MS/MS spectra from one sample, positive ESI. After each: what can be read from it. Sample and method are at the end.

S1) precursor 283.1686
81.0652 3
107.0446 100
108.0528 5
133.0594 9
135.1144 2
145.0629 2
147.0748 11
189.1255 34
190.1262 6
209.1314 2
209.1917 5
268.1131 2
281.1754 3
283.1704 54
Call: Ion formula probably C19H23O2+. This scan alone may not settle the call. Much of the strong signal is not assigned to this ion. RT 210 s.

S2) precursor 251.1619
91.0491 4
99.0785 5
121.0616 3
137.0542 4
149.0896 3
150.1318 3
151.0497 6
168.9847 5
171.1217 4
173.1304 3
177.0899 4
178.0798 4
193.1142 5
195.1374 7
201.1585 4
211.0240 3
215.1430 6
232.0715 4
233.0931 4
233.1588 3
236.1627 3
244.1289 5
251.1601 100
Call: Ion formula probably C15H23O3+. The call may need more than this one scan. RT 199 s.

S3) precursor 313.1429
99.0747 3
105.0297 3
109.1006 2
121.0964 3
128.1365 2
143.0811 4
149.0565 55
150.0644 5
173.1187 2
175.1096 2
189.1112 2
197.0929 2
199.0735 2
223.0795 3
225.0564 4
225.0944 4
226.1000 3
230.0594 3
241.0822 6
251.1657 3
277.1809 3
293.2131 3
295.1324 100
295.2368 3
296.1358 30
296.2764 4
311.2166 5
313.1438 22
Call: C19H21O4+; most likely C19H20O4 as [M+H]+. No structure assigned. This scan alone may not settle the call. RT 206 s.
Structure candidates for C19H20O4 [M+H]+, most likely first: O=C1CCCCc2ccc(O)c(c2)-c2cc(ccc2O)CC1O 13% | O=C1CCc2ccc(O)c(c2)-c2cc(ccc2O)CCC(O)C1 4% | none of these 83%
Assigned peaks: 295.1324: C19H19O3+ | 313.1438: C19H21O4+ (precursor)

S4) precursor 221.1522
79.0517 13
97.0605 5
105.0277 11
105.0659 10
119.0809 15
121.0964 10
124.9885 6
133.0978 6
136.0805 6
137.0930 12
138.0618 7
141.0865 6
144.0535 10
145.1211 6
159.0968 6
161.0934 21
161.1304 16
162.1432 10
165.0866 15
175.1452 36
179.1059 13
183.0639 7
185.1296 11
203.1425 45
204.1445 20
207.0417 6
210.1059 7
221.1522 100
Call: Ion formula probably C14H21O2+. RT 197 s.

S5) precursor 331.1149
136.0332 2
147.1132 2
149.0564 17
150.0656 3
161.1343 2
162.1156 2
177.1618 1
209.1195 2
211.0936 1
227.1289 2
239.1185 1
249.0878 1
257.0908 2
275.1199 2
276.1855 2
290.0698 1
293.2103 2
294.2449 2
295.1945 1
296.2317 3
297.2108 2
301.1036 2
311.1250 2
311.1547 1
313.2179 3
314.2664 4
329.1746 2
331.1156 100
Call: Composition C18H19O6+; not identified further. This scan alone may not settle the call. RT 210 s.

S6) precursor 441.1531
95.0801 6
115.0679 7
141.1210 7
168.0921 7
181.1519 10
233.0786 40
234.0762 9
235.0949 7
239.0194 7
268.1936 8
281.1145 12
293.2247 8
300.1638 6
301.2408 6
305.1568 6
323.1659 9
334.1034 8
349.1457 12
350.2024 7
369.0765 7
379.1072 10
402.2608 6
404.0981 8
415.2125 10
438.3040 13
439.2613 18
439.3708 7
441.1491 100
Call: Ion formula probably C22H26NaO8+. This scan alone may not settle the call. RT 200 s.

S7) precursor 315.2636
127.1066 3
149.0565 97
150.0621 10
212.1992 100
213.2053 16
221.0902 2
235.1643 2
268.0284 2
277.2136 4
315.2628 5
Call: Ion formula probably C17H35N2O3+. This scan alone may not settle the call. Much of the strong signal is not assigned to this ion. RT 197 s.

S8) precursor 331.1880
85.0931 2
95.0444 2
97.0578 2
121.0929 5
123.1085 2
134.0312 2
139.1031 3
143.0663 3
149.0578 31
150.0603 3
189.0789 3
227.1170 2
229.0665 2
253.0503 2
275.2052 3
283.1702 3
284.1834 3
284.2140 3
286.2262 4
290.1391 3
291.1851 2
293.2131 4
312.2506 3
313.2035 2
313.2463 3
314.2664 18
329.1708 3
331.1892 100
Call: Ion formula probably C20H27O4+. This scan alone may not settle the call. RT 208 s.
Structure candidates for C20H26O4 [M+H]+, most likely first: Carnosol, CC(C)c1cc2c(c(O)c1O)C13CCCC(C)(C)C1CC2OC3=O 19% | CC(C)c1cc(O)c2c(c1O)C1CC3C(C)(C)CCCC23C(=O)O1 5% | none of these 76%
Assigned peaks: 149.0578: C9H9O2+ | 283.1702: C19H23O2+ | 331.1892: C20H27O4+ (precursor)

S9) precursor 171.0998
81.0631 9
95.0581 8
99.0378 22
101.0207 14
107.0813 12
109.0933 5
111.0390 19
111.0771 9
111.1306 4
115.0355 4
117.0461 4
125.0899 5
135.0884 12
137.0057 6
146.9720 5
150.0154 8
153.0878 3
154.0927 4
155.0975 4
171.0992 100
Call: Composition C9H15O3+; not identified further. This scan alone may not settle the call. RT 204 s.

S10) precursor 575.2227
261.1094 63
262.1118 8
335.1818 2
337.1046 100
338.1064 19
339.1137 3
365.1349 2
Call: Ion formula probably C31H36NaO9+. RT 206 s.

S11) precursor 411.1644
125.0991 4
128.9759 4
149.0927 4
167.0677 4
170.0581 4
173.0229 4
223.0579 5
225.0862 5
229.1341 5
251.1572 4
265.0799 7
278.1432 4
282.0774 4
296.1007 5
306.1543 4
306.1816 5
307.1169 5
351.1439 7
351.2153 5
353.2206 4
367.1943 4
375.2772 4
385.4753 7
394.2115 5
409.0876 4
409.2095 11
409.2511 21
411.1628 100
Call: Ion formula probably C18H28NaO9+. This scan alone may not settle the call. RT 200 s.

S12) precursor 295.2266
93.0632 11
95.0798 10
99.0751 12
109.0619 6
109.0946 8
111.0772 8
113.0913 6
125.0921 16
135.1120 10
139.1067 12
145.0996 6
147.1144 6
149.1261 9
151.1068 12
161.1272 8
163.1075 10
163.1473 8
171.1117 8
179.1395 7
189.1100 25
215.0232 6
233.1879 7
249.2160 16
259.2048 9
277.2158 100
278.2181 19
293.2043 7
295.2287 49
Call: Composition C18H31O3+; not identified further. RT 203 s.

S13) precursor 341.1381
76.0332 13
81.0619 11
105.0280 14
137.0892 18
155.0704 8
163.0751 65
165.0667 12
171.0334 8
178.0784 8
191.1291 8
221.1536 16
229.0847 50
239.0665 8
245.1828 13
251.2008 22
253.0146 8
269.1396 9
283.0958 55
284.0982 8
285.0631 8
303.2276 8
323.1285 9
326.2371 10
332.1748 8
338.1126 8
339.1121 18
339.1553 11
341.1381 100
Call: Ion formula probably C20H21O5+. RT 200 s.

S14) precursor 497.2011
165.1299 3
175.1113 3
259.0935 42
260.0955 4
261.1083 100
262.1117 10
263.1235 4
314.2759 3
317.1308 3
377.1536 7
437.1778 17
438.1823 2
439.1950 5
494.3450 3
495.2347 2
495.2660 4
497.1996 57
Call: Ion formula probably C22H34NaO11+. This scan alone may not settle the call. RT 207 s.
Assigned peaks: 263.1235: C13H20NaO4+ | 377.1536: C18H26NaO7+ | 497.1996: C22H34NaO11+ (precursor)

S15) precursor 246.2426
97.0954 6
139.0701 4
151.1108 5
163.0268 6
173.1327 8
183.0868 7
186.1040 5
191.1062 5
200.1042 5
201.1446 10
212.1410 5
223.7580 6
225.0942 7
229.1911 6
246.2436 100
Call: Ion formula probably C14H32NO2+. This scan alone may not settle the call. RT 201 s.

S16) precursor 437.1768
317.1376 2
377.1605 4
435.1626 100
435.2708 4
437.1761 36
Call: C20H30NaO9+; most likely C20H30O9 as [M+Na]+. No structure assigned. RT 206 s.

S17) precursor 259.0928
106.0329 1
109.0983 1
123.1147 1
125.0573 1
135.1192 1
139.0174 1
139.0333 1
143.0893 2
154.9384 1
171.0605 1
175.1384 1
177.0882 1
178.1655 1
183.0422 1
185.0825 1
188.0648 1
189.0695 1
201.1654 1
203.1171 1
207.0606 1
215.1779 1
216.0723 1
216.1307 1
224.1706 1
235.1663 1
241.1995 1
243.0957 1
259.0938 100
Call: Ion formula probably C13H16NaO4+. This scan alone may not settle the call. RT 208 s.

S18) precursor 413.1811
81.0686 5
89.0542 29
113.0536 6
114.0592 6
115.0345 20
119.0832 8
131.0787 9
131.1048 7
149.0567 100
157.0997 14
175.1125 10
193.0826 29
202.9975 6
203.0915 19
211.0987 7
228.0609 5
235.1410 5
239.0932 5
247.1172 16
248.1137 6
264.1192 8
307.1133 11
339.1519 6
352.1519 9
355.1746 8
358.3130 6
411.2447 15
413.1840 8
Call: Ion formula probably C20H29O9+. This scan alone may not settle the call. Much of the strong signal is not assigned to this ion. RT 207 s.

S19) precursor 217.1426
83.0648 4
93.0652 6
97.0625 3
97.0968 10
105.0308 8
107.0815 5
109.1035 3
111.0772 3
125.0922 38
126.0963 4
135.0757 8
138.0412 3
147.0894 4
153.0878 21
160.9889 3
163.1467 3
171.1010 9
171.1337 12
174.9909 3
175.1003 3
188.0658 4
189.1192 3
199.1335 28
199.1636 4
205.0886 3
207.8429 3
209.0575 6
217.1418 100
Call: C11H21O4+; most likely C11H20O4 as [M+H]+. No structure assigned. RT 210 s.

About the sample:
Sample origin: Homo sapiens
Acquired on: maXis
Material: skin
Clinical group: healthy
Data set: DrugMetabolism
